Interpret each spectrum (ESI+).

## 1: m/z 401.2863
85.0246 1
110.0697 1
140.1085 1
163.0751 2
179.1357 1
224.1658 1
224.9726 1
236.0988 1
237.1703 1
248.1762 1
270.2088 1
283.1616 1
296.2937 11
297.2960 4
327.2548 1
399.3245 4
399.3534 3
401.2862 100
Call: Ion formula probably C20H42NaO6+. This ion alone may not settle the call. Eluted at 357 s.

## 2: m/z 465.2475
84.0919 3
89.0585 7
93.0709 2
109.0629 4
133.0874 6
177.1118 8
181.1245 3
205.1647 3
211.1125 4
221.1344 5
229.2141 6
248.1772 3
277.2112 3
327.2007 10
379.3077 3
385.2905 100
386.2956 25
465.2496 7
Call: Mass differences fit SO3 to 385.2905. Tentatively CCCCCCCCCCCCOCCOCCOCCOCCOS(=O)(=O)O or a related isomer (C20H42O8S, [M+Na]+). This scan alone may not settle the call. Eluted at 356 s.
Chance of each structure for C20H42O8S [M+Na]+: CCCCCCCCCCCCOCCOCCOCCOCCOS(=O)(=O)O, p=0.59 | none of these, p=0.41

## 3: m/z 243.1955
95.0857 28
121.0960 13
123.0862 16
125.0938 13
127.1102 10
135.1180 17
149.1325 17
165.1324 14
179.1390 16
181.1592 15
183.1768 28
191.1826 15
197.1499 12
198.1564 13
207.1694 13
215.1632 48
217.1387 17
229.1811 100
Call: Mass differences fit C2H4 to 215.1632. Ion formula probably C14H27O3+. Eluted at 353 s.
Chance of each structure for C14H26O3 [M+H]+: ethyl 3-oxododecanoate, CCCCCCCCCC(=O)CC(=O)OCC, p=0.12 | Ethyl 12-oxododecanoate, CCOC(=O)CCCCCCCCCCC=O, p=0.04 | none of these, p=0.84

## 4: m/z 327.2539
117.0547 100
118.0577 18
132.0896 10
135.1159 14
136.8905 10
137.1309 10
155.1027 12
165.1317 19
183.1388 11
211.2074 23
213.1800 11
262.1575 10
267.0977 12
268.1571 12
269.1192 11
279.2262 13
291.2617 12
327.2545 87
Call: Ion formula probably C19H35O4+. This scan alone may not settle the call. Eluted at 355 s.

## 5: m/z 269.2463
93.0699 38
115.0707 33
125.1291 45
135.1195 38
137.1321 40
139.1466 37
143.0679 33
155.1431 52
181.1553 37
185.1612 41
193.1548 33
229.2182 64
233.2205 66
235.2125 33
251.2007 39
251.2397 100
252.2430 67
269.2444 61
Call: By mass alone: 139.1466 C10H19+, 137.1321 C10H17+. Eluted at 364 s.

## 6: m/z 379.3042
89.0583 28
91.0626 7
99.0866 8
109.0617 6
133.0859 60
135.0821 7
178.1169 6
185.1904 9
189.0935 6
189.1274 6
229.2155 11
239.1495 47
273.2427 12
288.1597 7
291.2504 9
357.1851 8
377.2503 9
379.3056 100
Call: Ion formula probably C20H43O6+. Eluted at 358 s.
Chance of each structure for C20H42O6 [M+H]+: 2-[2-[2-[2-(2-decoxyethoxy)ethoxy]ethoxy]ethoxy]ethanol, CCCCCCCCCCOCCOCCOCCOCCOCCO, p=0.29 | CC(C)CCCCCCCOCCOCCOCCOCCOCCO, p=0.11 | none of these, p=0.60

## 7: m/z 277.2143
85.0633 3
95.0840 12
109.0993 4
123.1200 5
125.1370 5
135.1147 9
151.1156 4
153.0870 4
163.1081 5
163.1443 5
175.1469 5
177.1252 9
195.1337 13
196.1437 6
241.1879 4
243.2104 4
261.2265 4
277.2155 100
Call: Ion formula probably C18H29O2+. Eluted at 354 s.

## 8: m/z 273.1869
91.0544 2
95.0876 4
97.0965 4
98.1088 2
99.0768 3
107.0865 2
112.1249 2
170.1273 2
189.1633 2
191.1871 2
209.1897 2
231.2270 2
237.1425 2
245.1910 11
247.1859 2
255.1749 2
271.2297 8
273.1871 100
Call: Mass differences fit H2O to 255.1749, CO to 245.1910. By mass alone: 107.0865 C8H11+, 91.0544 C7H7+. Commonly read as 91.0544 (benzyl or tropylium), though other structures fit. Eluted at 356 s.

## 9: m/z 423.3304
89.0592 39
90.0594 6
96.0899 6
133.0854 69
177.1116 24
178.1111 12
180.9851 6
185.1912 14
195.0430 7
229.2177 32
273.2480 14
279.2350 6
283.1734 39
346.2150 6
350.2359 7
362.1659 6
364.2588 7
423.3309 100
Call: Ion formula probably C22H47O7+. Eluted at 358 s.
Chance of each structure for C22H46O7 [M+H]+: CCCCCCCCCCOCCOCCOCCOCCOCCOCCO, p=0.30 | OCCCCCCCCCCCCOCCOCCOCCOCCOCCO, p=0.09 | none of these, p=0.61

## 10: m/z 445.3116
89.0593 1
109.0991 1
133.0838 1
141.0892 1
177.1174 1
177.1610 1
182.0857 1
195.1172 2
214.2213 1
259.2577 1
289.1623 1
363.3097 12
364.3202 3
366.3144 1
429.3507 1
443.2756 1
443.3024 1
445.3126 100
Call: Ion C22H46NaO7+, likely [M+Na]+ of C22H46O7; structure open. This ion alone may not settle the call. Eluted at 357 s.

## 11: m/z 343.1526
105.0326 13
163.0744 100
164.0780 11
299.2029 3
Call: Peaks explained: 163.0744 C10H11O2+, 105.0326 C7H5O+. [M+H]+ of C20H22O5; best candidate, uncertain: Di(propylene glycol) dibenzoate, CC(COCC(C)OC(=O)c1ccccc1)OC(=O)c1ccccc1. Eluted at 370 s.
Chance of each structure for C20H22O5 [M+H]+: Di(propylene glycol) dibenzoate, CC(COCC(C)OC(=O)c1ccccc1)OC(=O)c1ccccc1, p=0.61 | 2-(2-benzoyloxypropoxy)propyl benzoate, CC(COC(=O)c1ccccc1)OCC(C)OC(=O)c1ccccc1, p=0.11 | 3-(3-benzoyloxypropoxy)propyl benzoate, O=C(OCCCOCCCOC(=O)c1ccccc1)c1ccccc1, p=0.10 | 2-(1-benzoyloxypropan-2-yloxy)propyl benzoate, CC(COC(=O)c1ccccc1)OC(C)COC(=O)c1ccccc1, p=0.09 | none of these, p=0.09

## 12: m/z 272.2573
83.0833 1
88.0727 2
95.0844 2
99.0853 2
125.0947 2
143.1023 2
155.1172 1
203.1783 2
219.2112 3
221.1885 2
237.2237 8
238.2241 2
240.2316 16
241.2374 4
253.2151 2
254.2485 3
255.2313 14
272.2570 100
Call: Mass differences fit NH3 to 255.2313, CH4O to 240.2316. Main product ions: 255.2313 C16H31O2+, 254.2485 C16H32NO+, 240.2316 C15H30NO+, 219.2112 C16H27+, 125.0947 C8H13O+, 95.0844 C7H11+. Ion C16H34NO2+, likely [M+H]+ of C16H33NO2; structure open. Eluted at 366 s.

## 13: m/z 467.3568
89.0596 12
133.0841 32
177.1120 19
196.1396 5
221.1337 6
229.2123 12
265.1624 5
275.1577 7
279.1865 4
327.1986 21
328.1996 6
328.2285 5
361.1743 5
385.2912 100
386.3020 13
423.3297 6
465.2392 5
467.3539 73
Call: Peaks explained: 385.2912 C22H41O5+, 327.1986 C14H31O8+, 177.1120 C8H17O4+, 89.0596 C4H9O2+. Ion C24H51O8+, likely [M+H]+ of C24H50O8; structure open. Class: Organooxygen compounds. Eluted at 359 s.
Chance of each structure for C24H50O8 [M+H]+: CCCCCCCCCCOCCOCCOCCOCCOCCOCCOCCO, p=0.48 | CC(C)CCCCCCCOCCOCCOCCOCCOCCOCCOCCO, p=0.05 | none of these, p=0.47

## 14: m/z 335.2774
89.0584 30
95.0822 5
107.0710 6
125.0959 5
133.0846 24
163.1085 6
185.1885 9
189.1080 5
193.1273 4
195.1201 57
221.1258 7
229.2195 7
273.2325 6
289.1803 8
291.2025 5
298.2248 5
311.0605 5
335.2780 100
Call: Composition C18H39O5+; not identified further. This scan alone may not settle the call. Eluted at 356 s.

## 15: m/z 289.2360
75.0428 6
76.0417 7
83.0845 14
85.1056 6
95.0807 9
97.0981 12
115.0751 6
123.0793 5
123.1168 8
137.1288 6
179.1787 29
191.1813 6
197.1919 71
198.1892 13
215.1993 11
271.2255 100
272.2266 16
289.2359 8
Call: Mass differences fit H2O to 271.2255. Probably MG 13:0, C16H32O4, as [M+H]+. Eluted at 366 s.

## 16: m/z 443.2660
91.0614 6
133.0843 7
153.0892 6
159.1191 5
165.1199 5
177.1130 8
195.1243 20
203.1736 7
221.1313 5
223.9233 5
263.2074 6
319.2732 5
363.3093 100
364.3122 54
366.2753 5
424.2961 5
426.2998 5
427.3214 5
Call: Mass differences fit SO3 to 363.3093. Main product ions: 363.3093 C20H43O5+, 177.1130 C8H17O4+, 159.1191 C9H19S+. Ion C20H43O8S+, likely [M+H]+ of C20H42O8S; structure open. Eluted at 355 s.
Chance of each structure for C20H42O8S [M+H]+: CCCCCCCCCCCCOCCOCCOCCOCCOS(=O)(=O)O, p=0.38 | CCCCCCCCCCOCCOCCOCCOCCCCOS(=O)(=O)O, p=0.07 | none of these, p=0.55

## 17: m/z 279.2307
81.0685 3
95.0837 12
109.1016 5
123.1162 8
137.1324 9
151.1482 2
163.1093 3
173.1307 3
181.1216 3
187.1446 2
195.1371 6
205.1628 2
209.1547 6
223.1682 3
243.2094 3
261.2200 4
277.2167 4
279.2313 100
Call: Mass differences fit H2O to 261.2200, 2 H2O to 243.2094, C4H8 to 223.1682. Main product ions: 209.1547 C13H21O2+, 137.1324 C10H17+, 123.1162 C9H15+. Composition C18H31O2+; not identified further. Eluted at 357 s.

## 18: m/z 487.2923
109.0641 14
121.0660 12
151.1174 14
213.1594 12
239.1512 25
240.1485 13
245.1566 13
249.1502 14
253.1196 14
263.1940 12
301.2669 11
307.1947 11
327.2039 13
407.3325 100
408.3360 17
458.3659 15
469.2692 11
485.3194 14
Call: Composition C22H47O9S+; not identified further. This scan alone may not settle the call. Some main peaks are unassigned, so the spectrum may be mixed. Eluted at 363 s.

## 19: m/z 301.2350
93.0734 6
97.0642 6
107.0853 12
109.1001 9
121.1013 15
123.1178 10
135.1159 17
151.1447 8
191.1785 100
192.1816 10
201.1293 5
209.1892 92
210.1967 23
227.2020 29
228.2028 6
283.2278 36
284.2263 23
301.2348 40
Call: Ion C17H33O4+, likely [M+H]+ of C17H32O4; structure open. Eluted at 366 s.

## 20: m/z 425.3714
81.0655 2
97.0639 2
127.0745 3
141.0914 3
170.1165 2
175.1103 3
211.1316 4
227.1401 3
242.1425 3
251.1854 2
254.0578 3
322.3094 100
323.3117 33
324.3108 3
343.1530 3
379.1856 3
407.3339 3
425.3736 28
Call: Tentatively CCCCCCCCC=CCCCCCCCC(=O)NCCC[N+](C)(C)CC(=O)[O-] or a related isomer (C25H48N2O3, [M+H]+). Eluted at 362 s.
Chance of each structure for C25H48N2O3 [M+H]+: CCCCCCCCC=CCCCCCCCC(=O)NCCC[N+](C)(C)CC(=O)[O-], p=0.65 | none of these, p=0.35

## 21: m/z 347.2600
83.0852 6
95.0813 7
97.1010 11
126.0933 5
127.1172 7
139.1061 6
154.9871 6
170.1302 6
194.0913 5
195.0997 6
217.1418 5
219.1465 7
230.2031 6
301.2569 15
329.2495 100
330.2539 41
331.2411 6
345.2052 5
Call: Mass differences fit H2O to 329.2495. Ion formula probably C19H39O3S+. This scan alone may not settle the call. Eluted at 363 s.

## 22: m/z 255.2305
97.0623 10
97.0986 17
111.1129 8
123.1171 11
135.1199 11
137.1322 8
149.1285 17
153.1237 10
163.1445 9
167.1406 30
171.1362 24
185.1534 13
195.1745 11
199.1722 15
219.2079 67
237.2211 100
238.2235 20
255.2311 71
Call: Mass differences fit H2O to 237.2211. Composition C16H31O2+; not identified further. This scan alone may not settle the call. Eluted at 366 s.

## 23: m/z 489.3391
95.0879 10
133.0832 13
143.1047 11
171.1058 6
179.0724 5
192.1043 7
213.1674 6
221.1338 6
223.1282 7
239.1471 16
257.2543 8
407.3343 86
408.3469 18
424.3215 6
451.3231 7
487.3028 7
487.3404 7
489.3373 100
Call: Ion formula probably C24H50NaO8+. This ion alone may not settle the call. Eluted at 360 s.

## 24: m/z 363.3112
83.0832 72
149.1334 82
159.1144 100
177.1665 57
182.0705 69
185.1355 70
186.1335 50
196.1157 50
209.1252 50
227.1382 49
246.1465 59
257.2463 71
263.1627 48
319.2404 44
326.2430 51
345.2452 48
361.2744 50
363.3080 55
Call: Composition C20H43O5+; not identified further. This scan alone may not settle the call. Some main peaks are unassigned, so the spectrum may be mixed. Eluted at 356 s.

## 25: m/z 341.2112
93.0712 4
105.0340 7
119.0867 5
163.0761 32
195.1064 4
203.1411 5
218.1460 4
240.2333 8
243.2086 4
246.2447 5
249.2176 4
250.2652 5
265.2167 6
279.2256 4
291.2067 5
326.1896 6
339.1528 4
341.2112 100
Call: Ion formula probably C22H29O3+. Eluted at 356 s.

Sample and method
Species: Homo sapiens
Instrument: maXis
Preparation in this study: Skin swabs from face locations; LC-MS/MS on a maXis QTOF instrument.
Material: facial skin swab
Time: day 1, 4 hours after first use
Treatment: Colgate facial cleanser
Study: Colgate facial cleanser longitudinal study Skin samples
